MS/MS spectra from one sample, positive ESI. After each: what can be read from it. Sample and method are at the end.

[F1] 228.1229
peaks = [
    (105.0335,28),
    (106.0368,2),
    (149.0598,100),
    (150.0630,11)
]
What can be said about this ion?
[M+NH4]+ of C11H14O4, probably 2-(2-Hydroxyethoxy)ethyl benzoate, O=C(OCCOCCO)c1ccccc1. Likely class: Benzene and substituted derivatives. tR 3.2 min.
Structure candidates for C11H14O4 [M+NH4]+, most likely first: 2-(2-Hydroxyethoxy)ethyl benzoate, O=C(OCCOCCO)c1ccccc1 (0.82); other (0.18)
Fragment ions: 105.0335 C7H5O+ benzoyl; 149.0598 C9H9O2+

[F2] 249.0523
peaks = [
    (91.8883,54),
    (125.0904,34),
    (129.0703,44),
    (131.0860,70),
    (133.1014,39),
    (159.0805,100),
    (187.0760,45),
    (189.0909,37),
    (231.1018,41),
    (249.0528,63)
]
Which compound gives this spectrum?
C11H14KO4+; most likely C11H14O4 as [M+K]+. No structure assigned. tR 3.2 min.
Fragment ions: 129.0703 C10H9+; 131.0860 C10H11+; 159.0805 C11H11O+; 249.0528 C11H14KO4+ precursor

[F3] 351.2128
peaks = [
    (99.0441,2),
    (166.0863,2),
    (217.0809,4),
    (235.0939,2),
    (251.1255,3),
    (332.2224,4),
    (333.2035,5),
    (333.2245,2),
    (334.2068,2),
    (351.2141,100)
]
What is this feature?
Best ion formula, uncertain: C18H32NaO5+. A better scan would help confirm this. tR 3.2 min.
Fragment ions: 99.0441 C5H7O2+; 235.0939 C11H16NaO4+; 251.1255 C12H20NaO4+; 333.2035 C18H30NaO4+; 351.2141 C18H32NaO5+ precursor

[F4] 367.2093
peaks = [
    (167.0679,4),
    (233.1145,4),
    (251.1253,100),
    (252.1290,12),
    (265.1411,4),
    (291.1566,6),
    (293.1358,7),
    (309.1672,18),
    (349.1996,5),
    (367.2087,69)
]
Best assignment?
C18H32NaO6+; most likely C18H32O6 as [M+Na]+. No structure assigned. tR 3.2 min.
Fragment ions: 251.1253 C12H20NaO4+; 265.1411 C13H22NaO4+; 291.1566 C15H24NaO4+; 293.1358 C14H22NaO5+; 309.1672 C15H26NaO5+; 349.1996 C18H30NaO5+; 367.2087 C18H32NaO6+ precursor

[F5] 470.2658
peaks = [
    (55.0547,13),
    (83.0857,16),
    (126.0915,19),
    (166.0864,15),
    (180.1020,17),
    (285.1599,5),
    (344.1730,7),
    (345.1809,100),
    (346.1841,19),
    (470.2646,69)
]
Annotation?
Best ion formula, uncertain: C26H36N3O5+. Possibly formed in the source. tR 3.2 min.
Fragment ions: 55.0547 C4H7+; 83.0857 C6H11+; 126.0915 C7H12NO+; 166.0864 C9H12NO2+; 180.1020 C10H14NO2+; 285.1599 C17H21N2O2+; 345.1809 C19H25N2O4+; 470.2646 C26H36N3O5+ precursor

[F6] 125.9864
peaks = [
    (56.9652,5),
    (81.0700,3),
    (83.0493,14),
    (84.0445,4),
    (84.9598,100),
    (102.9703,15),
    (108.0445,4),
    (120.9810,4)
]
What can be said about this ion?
Reads as calcium adduct ion (CaC3H4NO2+). tR 3.3 min.

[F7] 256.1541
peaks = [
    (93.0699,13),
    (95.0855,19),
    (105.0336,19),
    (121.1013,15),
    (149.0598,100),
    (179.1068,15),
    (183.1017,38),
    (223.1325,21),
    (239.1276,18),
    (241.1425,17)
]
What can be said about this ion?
C13H22NO4+; most likely C13H18O4 as [M+NH4]+. No structure assigned. Likely class: Benzene and substituted derivatives. tR 3.2 min.
Structure candidates for C13H18O4 [M+NH4]+, most likely first: 2-(2-ethoxyethoxy)ethyl benzoate, CCOCCOCCOC(=O)c1ccccc1 (0.22); other (0.78)
Fragment ions: 93.0699 C7H9+; 95.0855 C7H11+; 105.0336 C7H5O+; 121.1013 C9H13+; 179.1068 C11H15O2+; 183.1017 C10H15O3+; 239.1276 C13H19O4+

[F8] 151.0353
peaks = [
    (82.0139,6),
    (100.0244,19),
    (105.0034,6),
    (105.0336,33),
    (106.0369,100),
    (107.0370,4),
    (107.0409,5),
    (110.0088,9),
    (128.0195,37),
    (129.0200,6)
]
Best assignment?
Reads as magnesium adduct ion (MgC5H7N2O2+). tR 3.2 min.

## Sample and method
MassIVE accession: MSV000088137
